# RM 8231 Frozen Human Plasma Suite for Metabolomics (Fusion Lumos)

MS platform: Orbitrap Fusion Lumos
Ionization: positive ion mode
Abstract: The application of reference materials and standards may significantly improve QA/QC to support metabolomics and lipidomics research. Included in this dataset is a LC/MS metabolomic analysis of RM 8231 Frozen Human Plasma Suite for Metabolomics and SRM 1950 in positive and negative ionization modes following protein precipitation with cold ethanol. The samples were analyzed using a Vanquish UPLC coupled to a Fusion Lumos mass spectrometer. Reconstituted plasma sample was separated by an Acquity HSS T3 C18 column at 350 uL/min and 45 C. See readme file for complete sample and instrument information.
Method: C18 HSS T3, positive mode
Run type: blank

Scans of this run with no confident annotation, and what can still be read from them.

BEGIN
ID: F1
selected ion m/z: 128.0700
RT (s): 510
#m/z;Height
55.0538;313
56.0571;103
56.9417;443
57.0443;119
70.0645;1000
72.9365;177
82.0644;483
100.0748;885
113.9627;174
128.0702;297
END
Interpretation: Candidate ion formulas, none certain: C6H10NO2+ (54% of fragment height). The first would be C6H9NO2 as [M+H]+. If C6H10NO2+: main product ions: 100.0748 C5H10NO+, 82.0644 C5H8N+, 70.0645 C4H8N+, 55.0538 C4H7+. Losses from the precursor: CO to 100.0748, CH2O2 to 82.0644.

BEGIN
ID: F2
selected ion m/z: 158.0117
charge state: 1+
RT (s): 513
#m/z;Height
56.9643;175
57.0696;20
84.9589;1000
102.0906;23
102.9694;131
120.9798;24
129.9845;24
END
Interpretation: Likely calcium adduct ion: CaC4H8NO3+. Confidence 0.67.

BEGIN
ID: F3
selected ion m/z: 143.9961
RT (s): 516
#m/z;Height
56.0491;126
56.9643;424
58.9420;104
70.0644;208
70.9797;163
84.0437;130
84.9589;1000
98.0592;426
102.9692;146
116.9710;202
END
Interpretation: Unknown.

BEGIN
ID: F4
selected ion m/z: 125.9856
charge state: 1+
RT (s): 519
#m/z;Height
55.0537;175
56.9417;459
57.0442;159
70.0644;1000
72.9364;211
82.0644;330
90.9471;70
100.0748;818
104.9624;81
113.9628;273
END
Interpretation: Unassigned.

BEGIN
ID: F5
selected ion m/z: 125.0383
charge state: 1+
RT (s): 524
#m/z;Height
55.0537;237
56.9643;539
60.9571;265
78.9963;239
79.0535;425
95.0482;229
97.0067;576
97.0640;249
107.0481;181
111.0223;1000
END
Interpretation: Losses from the precursor: C2H4 to 97.0067, C2H6O to 78.9963.

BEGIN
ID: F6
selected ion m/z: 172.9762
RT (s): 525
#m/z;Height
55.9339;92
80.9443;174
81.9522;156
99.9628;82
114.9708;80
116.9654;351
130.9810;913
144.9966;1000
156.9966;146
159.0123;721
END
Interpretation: Likely inorganic or metal-containing ion. Confidence 0.80.

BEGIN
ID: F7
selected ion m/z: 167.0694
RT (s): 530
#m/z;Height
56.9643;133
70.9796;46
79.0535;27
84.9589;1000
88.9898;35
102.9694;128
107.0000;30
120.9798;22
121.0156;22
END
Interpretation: Ion formula probably C9H11O3+. The call may need more than this one scan. Much of the strong signal is not assigned to this ion.

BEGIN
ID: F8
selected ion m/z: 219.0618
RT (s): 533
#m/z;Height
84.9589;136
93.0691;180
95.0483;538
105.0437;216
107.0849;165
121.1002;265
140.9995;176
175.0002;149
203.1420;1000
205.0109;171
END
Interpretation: Ion formula probably C10H12NaO4+.

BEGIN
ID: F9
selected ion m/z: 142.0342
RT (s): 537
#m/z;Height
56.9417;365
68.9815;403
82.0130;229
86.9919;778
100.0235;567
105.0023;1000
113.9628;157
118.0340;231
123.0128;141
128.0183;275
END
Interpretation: Losses from the precursor: C2H2O to 100.0235, C2H4O2 to 82.0130.

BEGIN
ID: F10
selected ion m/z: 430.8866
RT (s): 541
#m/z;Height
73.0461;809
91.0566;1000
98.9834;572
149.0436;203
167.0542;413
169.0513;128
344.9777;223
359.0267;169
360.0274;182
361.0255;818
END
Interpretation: No annotation.

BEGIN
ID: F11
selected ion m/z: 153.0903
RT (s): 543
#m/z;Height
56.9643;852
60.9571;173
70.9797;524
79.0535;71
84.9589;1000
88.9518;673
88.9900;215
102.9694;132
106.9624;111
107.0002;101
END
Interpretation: Likely formula C9H12O2 ([M+H]+, ion C9H13O2+). Much of the strong signal is not assigned to this ion.

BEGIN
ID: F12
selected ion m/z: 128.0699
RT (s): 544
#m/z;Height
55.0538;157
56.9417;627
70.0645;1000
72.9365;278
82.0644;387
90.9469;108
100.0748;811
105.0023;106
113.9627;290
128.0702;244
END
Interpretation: Losses from the precursor: CO to 100.0748, CH2O2 to 82.0644. Small ions: 82.0644 C5H8N+, 70.0645 C4H8N+, 55.0538 C4H7+. Often a marker: 70.0645 (proline immonium); isomers are possible.

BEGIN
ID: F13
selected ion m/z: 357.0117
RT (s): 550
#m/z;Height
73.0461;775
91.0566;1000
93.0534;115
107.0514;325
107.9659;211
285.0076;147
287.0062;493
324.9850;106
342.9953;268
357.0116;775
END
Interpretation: Losses from the precursor: CH4O to 324.9850. Small ions: 93.0534 C3H9O3+.

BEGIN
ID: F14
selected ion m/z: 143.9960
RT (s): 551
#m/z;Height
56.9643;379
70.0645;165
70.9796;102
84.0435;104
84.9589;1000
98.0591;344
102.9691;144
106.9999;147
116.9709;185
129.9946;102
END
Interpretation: No confident match or formula.

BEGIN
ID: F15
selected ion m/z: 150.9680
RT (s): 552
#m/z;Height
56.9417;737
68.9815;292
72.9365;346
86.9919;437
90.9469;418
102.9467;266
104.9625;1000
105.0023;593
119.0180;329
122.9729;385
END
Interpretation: Likely iron adduct ion: FeC2H7O4+. Confidence 0.97.
